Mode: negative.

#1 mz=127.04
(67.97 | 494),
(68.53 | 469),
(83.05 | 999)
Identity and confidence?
Ion formula probably C6H7O3-. This ion alone may not settle the call. RT = 49 s Energy setting: 57.

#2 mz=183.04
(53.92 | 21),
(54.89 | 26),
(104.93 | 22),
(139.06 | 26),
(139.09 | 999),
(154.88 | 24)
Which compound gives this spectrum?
Ion formula probably C7H7N2O4-. This ion alone may not settle the call. The spectrum may be mixed. RT = 49 s Energy setting: 57.

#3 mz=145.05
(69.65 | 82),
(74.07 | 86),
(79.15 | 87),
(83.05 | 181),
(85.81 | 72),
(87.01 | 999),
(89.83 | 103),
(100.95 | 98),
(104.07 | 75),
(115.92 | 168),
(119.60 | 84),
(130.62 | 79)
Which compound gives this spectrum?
Composition C6H9O4-; not identified further. This scan alone may not settle the call. RT = 50 s Energy setting: 57.

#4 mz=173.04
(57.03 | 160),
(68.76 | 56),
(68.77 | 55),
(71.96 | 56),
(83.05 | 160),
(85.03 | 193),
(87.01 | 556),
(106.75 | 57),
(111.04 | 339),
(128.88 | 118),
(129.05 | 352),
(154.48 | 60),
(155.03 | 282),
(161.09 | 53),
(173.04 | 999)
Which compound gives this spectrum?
Ion formula probably C7H9O5-. This scan alone may not settle the call. RT = 52 s Energy setting: 57.

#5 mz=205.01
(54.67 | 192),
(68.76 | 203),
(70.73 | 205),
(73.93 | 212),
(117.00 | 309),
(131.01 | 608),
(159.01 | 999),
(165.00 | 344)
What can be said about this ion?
Ion formula probably C10H5O5-. This scan alone may not settle the call. RT = 53 s Energy setting: 57.

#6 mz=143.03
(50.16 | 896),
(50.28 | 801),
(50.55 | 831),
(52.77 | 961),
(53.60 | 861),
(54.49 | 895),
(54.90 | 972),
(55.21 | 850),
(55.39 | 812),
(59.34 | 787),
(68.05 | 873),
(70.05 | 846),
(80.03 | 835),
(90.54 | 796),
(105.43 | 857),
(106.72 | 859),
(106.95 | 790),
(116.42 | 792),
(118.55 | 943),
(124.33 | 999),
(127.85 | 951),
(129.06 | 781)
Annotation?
Composition C6H7O4-; not identified further. This scan alone may not settle the call. RT = 54 s Energy setting: 57.

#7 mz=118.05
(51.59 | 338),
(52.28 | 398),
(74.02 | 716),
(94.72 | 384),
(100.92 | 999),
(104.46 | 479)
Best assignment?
Composition C4H8NO3-; not identified further. This scan alone may not settle the call. RT = 56 s Energy setting: 57.

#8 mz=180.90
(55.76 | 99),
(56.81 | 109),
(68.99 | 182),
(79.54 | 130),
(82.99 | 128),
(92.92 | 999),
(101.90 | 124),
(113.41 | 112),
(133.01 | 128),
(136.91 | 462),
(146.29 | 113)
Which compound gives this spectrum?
Likely inorganic or metal-containing ion. This scan alone may not settle the call. RT = 57 s Energy setting: 57.

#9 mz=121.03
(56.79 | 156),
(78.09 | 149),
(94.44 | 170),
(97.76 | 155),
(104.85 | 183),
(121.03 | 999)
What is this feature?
Ion formula probably C7H5O2-. Possibly formed in the source. RT = 68 s Energy setting: 57.

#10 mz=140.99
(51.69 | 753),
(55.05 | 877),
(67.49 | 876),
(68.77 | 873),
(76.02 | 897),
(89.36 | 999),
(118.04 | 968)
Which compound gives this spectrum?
Composition C2H5O5S-; not identified further. This scan alone may not settle the call. RT = 69 s Energy setting: 57.

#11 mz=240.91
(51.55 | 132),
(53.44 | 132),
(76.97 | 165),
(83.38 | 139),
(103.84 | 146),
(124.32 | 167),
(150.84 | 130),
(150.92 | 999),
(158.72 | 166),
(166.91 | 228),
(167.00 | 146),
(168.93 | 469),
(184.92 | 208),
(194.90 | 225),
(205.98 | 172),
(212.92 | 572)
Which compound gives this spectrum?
Likely inorganic or metal-containing ion. This scan alone may not settle the call. RT = 70 s Energy setting: 57.

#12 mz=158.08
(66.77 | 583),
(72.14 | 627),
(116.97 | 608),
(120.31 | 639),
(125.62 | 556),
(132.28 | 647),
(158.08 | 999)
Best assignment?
Composition C7H12NO3-; not identified further. This ion alone may not settle the call. RT = 72 s Energy setting: 57.

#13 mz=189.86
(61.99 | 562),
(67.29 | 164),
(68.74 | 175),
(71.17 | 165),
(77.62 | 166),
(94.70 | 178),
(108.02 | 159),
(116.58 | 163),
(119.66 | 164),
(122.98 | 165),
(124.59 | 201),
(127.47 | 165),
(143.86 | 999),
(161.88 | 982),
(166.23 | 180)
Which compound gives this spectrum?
Likely inorganic or metal-containing ion. This scan alone may not settle the call. RT = 74 s Energy setting: 57.

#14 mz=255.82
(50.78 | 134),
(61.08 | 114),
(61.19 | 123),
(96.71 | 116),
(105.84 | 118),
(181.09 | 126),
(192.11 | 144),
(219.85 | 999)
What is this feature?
Likely inorganic or metal-containing ion. This scan alone may not settle the call. RT = 75 s Energy setting: 57.

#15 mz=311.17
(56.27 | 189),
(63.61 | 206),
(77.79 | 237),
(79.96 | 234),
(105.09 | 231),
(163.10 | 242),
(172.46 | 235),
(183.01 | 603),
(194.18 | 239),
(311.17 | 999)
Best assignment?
Ion formula probably C17H27O3S-. This scan alone may not settle the call. RT = 89 s Energy setting: 57.

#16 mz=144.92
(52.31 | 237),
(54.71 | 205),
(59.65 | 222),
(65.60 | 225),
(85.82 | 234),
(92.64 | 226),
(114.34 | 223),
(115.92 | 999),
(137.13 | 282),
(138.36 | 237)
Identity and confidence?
Likely inorganic or metal-containing ion. This scan alone may not settle the call. The spectrum may be mixed. RT = 92 s Energy setting: 57.

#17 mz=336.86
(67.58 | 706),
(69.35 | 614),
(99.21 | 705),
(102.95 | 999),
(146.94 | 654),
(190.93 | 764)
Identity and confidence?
Likely inorganic or metal-containing ion. This scan alone may not settle the call. RT = 104 s Energy setting: 57.

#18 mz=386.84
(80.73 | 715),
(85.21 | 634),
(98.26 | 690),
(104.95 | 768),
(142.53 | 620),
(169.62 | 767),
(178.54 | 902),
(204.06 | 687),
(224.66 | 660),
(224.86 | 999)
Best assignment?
Likely inorganic or metal-containing ion. This scan alone may not settle the call. RT = 105 s Energy setting: 57.

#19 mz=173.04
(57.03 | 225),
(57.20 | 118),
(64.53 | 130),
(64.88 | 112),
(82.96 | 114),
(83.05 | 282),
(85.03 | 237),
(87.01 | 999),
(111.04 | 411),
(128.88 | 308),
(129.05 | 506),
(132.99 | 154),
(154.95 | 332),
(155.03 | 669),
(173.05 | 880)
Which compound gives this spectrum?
Ion formula probably C7H9O5-. This scan alone may not settle the call. RT = 106 s Energy setting: 57.

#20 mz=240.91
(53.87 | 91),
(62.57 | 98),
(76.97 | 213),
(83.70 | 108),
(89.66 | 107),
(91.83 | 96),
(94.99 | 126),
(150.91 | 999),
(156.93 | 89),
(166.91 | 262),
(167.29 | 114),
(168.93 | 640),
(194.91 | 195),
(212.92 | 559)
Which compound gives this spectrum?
Likely inorganic or metal-containing ion. This scan alone may not settle the call. RT = 106 s Energy setting: 57.

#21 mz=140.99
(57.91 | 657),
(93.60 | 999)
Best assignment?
Ion formula probably C2H5O5S-. This ion alone may not settle the call. RT = 108 s Energy setting: 57.

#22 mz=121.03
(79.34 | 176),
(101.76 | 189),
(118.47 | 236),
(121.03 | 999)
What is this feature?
Ion formula probably C7H5O2-. Possibly formed in the source. RT = 109 s Energy setting: 57.

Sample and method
Acquired on: Thermo Q Exactive HF hybrid Orbitrap
Run type: blank
Title: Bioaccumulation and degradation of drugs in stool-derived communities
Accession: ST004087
